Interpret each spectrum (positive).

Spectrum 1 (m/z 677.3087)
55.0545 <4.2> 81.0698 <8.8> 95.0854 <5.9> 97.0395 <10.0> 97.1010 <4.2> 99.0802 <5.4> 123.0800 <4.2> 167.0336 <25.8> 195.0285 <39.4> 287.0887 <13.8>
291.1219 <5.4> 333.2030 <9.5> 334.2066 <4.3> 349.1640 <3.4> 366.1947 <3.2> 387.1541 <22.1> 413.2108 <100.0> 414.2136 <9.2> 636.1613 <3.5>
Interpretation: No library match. No confident formula. Fragments with one fitting formula: 99.0802 C6H11O+, 97.0395 C4H5N2O+, 95.0854 C7H11+, 81.0698 C6H9+. Retention time: 4.4 min.

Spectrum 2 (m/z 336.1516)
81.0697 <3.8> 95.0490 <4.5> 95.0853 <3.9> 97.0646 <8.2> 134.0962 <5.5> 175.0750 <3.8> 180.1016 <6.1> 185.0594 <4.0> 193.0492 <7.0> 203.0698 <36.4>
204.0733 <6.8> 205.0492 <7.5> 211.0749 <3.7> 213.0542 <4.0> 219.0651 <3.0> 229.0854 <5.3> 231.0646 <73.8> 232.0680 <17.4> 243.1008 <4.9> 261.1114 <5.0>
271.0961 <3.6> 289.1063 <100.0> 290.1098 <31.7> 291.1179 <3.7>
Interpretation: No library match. No confident formula. Fragments with one fitting formula: 134.0962 C9H12N+, 97.0646 C6H9O+. Retention time: 4.4 min.

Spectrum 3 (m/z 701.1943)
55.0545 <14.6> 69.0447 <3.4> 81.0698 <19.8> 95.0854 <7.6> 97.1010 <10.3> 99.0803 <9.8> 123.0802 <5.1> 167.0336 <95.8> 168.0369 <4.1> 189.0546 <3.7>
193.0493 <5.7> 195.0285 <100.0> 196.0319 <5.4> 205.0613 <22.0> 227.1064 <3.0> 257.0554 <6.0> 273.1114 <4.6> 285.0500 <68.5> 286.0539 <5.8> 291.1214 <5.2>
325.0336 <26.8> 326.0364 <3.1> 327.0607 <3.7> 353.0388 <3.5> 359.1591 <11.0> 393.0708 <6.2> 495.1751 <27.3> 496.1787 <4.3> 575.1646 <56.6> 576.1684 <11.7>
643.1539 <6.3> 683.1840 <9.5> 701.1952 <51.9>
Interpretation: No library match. No confident formula. Fragments with one fitting formula: 123.0802 C8H11O+, 99.0803 C6H11O+, 97.1010 C7H13+, 95.0854 C7H11+, 81.0698 C6H9+, 55.0545 C4H7+. Retention time: 4.4 min.

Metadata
Species: Alternaria
Acquired on: Q Exactive
Preparation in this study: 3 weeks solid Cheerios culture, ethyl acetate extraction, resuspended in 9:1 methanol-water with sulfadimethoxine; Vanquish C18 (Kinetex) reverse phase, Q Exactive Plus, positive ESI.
Sample metadata: extract: ethyl acetate; method: C18 reverse phase, positive ESI, Q Exactive; time: 3 weeks; material: fungal culture extract
Project: Chemical and Genetic Fungal Diversity
